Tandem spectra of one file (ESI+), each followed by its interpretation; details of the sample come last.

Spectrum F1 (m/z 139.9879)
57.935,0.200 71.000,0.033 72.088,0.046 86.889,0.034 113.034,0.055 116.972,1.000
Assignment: Reads as inorganic or metal-containing ion. Retention time: 341 s.

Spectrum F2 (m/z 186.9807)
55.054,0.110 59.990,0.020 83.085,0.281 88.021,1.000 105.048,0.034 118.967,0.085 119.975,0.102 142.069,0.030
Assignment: Reads as inorganic or metal-containing ion. A better scan would help confirm this. Retention time: 333 s.

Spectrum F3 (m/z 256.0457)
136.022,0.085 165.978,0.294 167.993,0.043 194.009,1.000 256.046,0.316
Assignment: Likely 2-[2-(1,3-benzothiazol-2-ylsulfanyl)ethoxy]ethanol, OCCOCCSc1nc2ccccc2s1 (C11H13NO2S2, [M+H]+). Likely class: Benzothiazoles. Retention time: 336 s.
Chance of each structure for C11H13NO2S2 [M+H]+: 2-[2-(1,3-benzothiazol-2-ylsulfanyl)ethoxy]ethanol, OCCOCCSc1nc2ccccc2s1: 79%; none of these: 21%
Annotated peaks: 256.046 = C11H14NO2S2+ precursor; 194.009 = C9H8NS2+ (loss of C2H6O2); 167.993 = C7H6NS2+ (loss of C4H8O2); 165.978 = C7H4NS2+ (loss of C4H10O2); 136.022 = C7H6NS+ (loss of C4H8O2S)

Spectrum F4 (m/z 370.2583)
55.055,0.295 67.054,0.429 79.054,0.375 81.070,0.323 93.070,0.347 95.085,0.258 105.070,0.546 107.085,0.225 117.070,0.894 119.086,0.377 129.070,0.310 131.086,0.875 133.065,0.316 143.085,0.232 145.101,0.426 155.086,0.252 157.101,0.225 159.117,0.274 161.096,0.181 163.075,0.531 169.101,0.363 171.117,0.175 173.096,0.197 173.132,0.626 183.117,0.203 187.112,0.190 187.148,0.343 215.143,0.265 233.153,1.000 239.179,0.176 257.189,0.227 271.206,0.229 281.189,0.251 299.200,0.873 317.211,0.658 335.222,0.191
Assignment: The ion is C20H36NO5+. Likely class: Fatty Acyls. Retention time: 346 s.
Annotated peaks: 335.222 = C20H31O4+ (loss of H2O + NH3); 317.211 = C20H29O3+ (loss of 2 H2O + NH3); 299.200 = C20H27O2+ (loss of H9NO3); 271.206 = C19H27O+ (loss of CH9NO4); 257.189 = C18H25O+ (loss of C2H11NO4); 239.179 = C18H23+ (loss of C2H13NO5); 187.148 = C14H19+ (loss of C6H17NO5); 187.112 = C13H15O+ (loss of C7H21NO4); 183.117 = C14H15+ (loss of C6H21NO5); 173.132 = C13H17+ (loss of C7H19NO5); 173.096 = C12H13O+ (loss of C8H23NO4); 171.117 = C13H15+ (loss of C7H21NO5); 169.101 = C13H13+; 163.075 = C10H11O2+; 161.096 = C11H13O+; 159.117 = C12H15+; 157.101 = C12H13+; 155.086 = C12H11+; 145.101 = C11H13+; 143.085 = C11H11+; 133.065 = C9H9O+; 131.086 = C10H11+; 129.070 = C10H9+; 119.086 = C9H11+; 117.070 = C9H9+; 107.085 = C8H11+; 105.070 = C8H9+; 95.085 = C7H11+; 93.070 = C7H9+; 81.070 = C6H9+; 79.054 = C6H7+; 67.054 = C5H7+; 55.055 = C4H7+

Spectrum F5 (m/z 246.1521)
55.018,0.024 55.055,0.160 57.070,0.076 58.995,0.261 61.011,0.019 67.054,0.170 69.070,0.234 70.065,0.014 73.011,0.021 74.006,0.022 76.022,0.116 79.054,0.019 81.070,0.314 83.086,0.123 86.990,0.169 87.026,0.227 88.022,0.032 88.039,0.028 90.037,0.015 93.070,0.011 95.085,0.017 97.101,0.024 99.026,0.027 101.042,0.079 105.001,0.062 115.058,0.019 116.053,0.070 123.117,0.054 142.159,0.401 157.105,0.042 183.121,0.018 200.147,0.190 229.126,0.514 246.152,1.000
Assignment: Likely 2-octyl-1,3-thiazolidine-4-carboxylic acid, CCCCCCCCC1NC(C(=O)O)CS1 (C12H23NO2S, [M+H]+). Likely class: Carboxylic acids and derivatives. Retention time: 343 s.
Chance of each structure for C12H23NO2S [M+H]+: 2-octyl-1,3-thiazolidine-4-carboxylic acid, CCCCCCCCC1NC(C(=O)O)CS1: 70%; none of these: 30%
Annotated peaks: 246.152 = C12H24NO2S+ precursor; 229.126 = C12H21O2S+ (loss of NH3); 200.147 = C11H22NS+ (loss of CH2O2); 157.105 = C9H17S+ (loss of C3H7NO2); 142.159 = C9H20N+ (loss of C3H4O2S); 123.117 = C9H15+ (loss of C3H9NO2S); 116.053 = C5H10NS+ (loss of C7H14O2); 105.001 = C3H5O2S+ (loss of C9H19N); 101.042 = C5H9S+ (loss of C7H15NO2); 99.026 = C5H7S+ (loss of C7H17NO2); 97.101 = C7H13+ (loss of C5H11NO2S); 88.039 = C3H6NO2+ (loss of C9H18S); 88.022 = C3H6NS+ (loss of C9H18O2); 87.026 = C4H7S+ (loss of C8H17NO2); 86.990 = C3H3OS+ (loss of C9H21NO); 83.086 = C6H11+ (loss of C6H13NO2S); 81.070 = C6H9+ (loss of C6H15NO2S); 76.022 = C2H6NS+ (loss of C10H18O2); 74.006 = C2H4NS+ (loss of C10H20O2); 73.011 = C3H5S+ (loss of C9H19NO2); 69.070 = C5H9+ (loss of C7H15NO2S); 67.054 = C5H7+ (loss of C7H17NO2S); 58.995 = C2H3S+ (loss of C10H21NO2); 57.070 = C4H9+ (loss of C8H15NO2S); 55.055 = C4H7+ (loss of C8H17NO2S); 55.018 = C3H3O+ (loss of C9H21NOS)

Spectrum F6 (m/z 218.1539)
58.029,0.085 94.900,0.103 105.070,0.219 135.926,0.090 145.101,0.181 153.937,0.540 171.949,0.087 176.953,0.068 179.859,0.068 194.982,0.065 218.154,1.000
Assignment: Tentative composition C14H20NO+. Retention time: 343 s.

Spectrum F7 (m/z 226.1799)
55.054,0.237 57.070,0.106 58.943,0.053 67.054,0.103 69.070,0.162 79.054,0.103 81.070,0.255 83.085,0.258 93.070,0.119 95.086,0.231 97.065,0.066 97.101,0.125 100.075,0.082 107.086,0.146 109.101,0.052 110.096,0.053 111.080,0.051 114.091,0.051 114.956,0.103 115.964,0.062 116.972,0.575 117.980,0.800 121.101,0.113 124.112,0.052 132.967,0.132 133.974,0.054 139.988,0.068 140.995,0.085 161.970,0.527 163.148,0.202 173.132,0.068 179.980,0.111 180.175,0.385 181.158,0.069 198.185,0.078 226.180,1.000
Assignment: Tentative composition C13H24NO2+. Retention time: 327 s.
Chance of each structure for C13H25NO3 [M+H-H2O]+: 13-amino-13-oxotridecanoic acid, NC(=O)CCCCCCCCCCCC(=O)O (in silico): 11%; none of these: 89%
Annotated peaks: 226.180 = C13H24NO2+ precursor; 198.185 = C12H24NO+ (loss of CO); 181.158 = C12H21O+ (loss of CH3NO); 180.175 = C12H22N+ (loss of CH2O2); 173.132 = C13H17+ (loss of 2 H2O + NH3); 163.148 = C12H19+ (loss of CH5NO2); 124.112 = C8H14N+ (loss of C5H10O2); 121.101 = C9H13+ (loss of C4H11NO2); 114.091 = C6H12NO+ (loss of C7H12O); 111.080 = C7H11O+ (loss of C6H13NO); 110.096 = C7H12N+ (loss of C6H12O2); 109.101 = C8H13+ (loss of C5H11NO2); 107.086 = C8H11+ (loss of C5H13NO2); 100.075 = C5H10NO+ (loss of C8H14O); 97.101 = C7H13+ (loss of C6H11NO2); 97.065 = C6H9O+ (loss of C7H15NO); 95.086 = C7H11+ (loss of C6H13NO2); 93.070 = C7H9+ (loss of C6H15NO2); 83.085 = C6H11+ (loss of C7H13NO2); 81.070 = C6H9+ (loss of C7H15NO2); 79.054 = C6H7+ (loss of C7H17NO2); 69.070 = C5H9+ (loss of C8H15NO2); 67.054 = C5H7+ (loss of C8H17NO2); 57.070 = C4H9+ (loss of C9H15NO2); 55.054 = C4H7+ (loss of C9H17NO2)

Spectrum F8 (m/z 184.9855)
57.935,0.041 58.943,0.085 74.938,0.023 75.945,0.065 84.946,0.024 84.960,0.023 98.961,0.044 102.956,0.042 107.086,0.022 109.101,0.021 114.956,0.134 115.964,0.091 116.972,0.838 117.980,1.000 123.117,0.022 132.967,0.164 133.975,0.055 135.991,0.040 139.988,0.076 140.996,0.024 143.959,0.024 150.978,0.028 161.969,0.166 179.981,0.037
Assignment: Reads as inorganic or metal-containing ion. Retention time: 339 s.

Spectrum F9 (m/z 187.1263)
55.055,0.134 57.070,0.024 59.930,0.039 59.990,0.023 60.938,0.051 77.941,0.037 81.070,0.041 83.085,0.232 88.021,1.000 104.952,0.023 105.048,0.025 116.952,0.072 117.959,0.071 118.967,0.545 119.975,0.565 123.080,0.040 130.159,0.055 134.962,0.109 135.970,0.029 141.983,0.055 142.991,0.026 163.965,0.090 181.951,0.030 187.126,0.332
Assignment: Likely 3-cyclohexyl-1,1-dimethylthiourea, CN(C)C(=S)NC1CCCCC1 (C9H18N2S, [M+H]+). Retention time: 335 s.
Chance of each structure for C9H18N2S [M+H]+: 3-cyclohexyl-1,1-dimethylthiourea, CN(C)C(=S)NC1CCCCC1: 73%; none of these: 27%
Annotated peaks: 187.126 = C9H19N2S+ precursor; 88.021 = C3H6NS+ (loss of C6H13N); 83.085 = C6H11+ (loss of C3H8N2S); 81.070 = C6H9+ (loss of C3H10N2S); 55.055 = C4H7+ (loss of C5H12N2S)

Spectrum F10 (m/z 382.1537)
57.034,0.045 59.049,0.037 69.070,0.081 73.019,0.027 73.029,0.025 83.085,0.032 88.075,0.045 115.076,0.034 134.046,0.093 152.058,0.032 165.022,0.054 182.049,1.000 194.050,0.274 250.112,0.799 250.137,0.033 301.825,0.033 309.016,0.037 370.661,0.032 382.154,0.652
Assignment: Likely CSc1nc(NCC=C(C)C)c2ncn(C3OC(CO)C(O)C3O)c2n1 (C16H23N5O4S, [M+H]+). Likely class: Purine nucleosides. Retention time: 330 s.
Chance of each structure for C16H23N5O4S [M+H]+: CSc1nc(NCC=C(C)C)c2ncn(C3OC(CO)C(O)C3O)c2n1: 78%; none of these: 22%
Annotated peaks: 382.154 = C16H24N5O4S+ precursor; 250.112 = C11H16N5S+ (loss of C5H8O4); 194.050 = C7H8N5S+ (loss of C9H16O4); 182.049 = C6H8N5S+; 165.022 = C5H9O4S+; 134.046 = C5H4N5+; 88.075 = C4H10NO+; 69.070 = C5H9+; 57.034 = C3H5O+

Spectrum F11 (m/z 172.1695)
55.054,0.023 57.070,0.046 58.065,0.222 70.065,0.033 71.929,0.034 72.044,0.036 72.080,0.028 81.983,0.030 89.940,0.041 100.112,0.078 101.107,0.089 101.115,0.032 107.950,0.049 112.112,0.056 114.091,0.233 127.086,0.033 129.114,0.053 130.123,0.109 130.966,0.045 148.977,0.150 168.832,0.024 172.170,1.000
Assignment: Tentatively WS-23, CNC(=O)C(C)(C(C)C)C(C)C (C10H21NO, [M+H]+). Retention time: 340 s.
Chance of each structure for C10H21NO [M+H]+: WS-23, CNC(=O)C(C)(C(C)C)C(C)C: 61%; none of these: 39%
Annotated peaks: 172.170 = C10H22NO+ precursor; 130.123 = C7H16NO+ (loss of C3H6); 114.091 = C6H12NO+ (loss of C4H10); 112.112 = C7H14N+ (loss of C3H8O); 100.112 = C6H14N+ (loss of C4H8O); 72.080 = C4H10N+ (loss of C6H12O); 72.044 = C3H6NO+ (loss of C7H16); 70.065 = C4H8N+ (loss of C6H14O); 58.065 = C3H8N+ (loss of C7H14O); 57.070 = C4H9+ (loss of C6H13NO); 55.054 = C4H7+ (loss of C6H15NO)

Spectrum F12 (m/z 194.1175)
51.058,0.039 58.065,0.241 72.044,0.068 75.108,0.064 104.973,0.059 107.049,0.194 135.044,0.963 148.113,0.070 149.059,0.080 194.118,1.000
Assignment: Tentatively (4-carboxyphenyl)methyl-trimethylazanium, C[N+](C)(C)Cc1ccc(C(=O)O)cc1 (C11H16NO2, [M]+). Retention time: 329 s.
Chance of each structure for C11H16NO2 [M]+: (4-carboxyphenyl)methyl-trimethylazanium, C[N+](C)(C)Cc1ccc(C(=O)O)cc1: 56%; (3-carboxyphenyl)methyl-trimethylazanium, C[N+](C)(C)Cc1cccc(C(=O)O)c1: 6%; none of these: 38%
Annotated peaks: 194.118 = C11H16NO2+ precursor; 149.059 = C9H9O2+ (loss of C2H7N); 135.044 = C8H7O2+ (loss of C3H9N); 107.049 = C7H7O+ (loss of C4H9NO); 72.044 = C3H6NO+ (loss of C8H10O); 58.065 = C3H8N+ (loss of C8H8O2)

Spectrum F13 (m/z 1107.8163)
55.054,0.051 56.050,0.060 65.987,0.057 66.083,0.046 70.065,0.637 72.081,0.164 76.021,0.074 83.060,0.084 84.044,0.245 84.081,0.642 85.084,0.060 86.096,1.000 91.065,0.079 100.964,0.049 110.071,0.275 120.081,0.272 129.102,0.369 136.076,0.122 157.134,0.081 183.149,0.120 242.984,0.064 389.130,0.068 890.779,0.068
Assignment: Low-mass fragments fit 157.134 C8H17N2O+, 136.076 C8H10NO+, 129.102 C6H13N2O+, 120.081 C8H10N+, 110.071 C5H8N3+, 86.096 C5H12N+, 84.081 C5H10N+, 84.044 C4H6NO+, 83.060 C4H7N2+, 72.081 C4H10N+, 70.065 C4H8N+, 56.050 C3H6N+, 55.054 C4H7+. Commonly read as 120.081 (phenylalanine immonium), 110.071 (histidine immonium), 86.096 (leucine or isoleucine immonium), though other structures fit. Retention time: 339 s.

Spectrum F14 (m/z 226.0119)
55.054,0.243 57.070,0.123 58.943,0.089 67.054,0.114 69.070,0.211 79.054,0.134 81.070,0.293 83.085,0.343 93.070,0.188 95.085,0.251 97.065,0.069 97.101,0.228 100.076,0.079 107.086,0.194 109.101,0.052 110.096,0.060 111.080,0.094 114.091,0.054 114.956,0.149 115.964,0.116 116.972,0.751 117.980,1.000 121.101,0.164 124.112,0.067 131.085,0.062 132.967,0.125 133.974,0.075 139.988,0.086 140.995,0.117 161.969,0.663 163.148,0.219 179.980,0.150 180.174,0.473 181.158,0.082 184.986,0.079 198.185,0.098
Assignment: Reads as inorganic or metal-containing ion. A better scan would help confirm this. Retention time: 327 s.

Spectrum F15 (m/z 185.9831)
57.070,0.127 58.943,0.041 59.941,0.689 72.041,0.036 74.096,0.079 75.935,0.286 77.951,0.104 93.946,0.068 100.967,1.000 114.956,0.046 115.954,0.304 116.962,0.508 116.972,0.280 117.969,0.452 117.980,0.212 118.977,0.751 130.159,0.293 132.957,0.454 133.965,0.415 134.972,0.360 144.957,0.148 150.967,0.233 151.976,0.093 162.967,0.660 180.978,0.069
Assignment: Reads as inorganic or metal-containing ion. Retention time: 332 s.

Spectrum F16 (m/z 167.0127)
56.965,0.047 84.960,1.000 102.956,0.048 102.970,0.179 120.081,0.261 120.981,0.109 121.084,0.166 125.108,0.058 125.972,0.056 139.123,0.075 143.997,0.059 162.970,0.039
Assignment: Reads as calcium adduct ion (CaC5H7N2O2+). Retention time: 350 s.

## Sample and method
Species: Mus musculus
Instrument: Q Exactive
Extract: 70% methanol
Material: jejunum
Genotype: wild type
Project: BAAT knockout mouse metabolome
Accession: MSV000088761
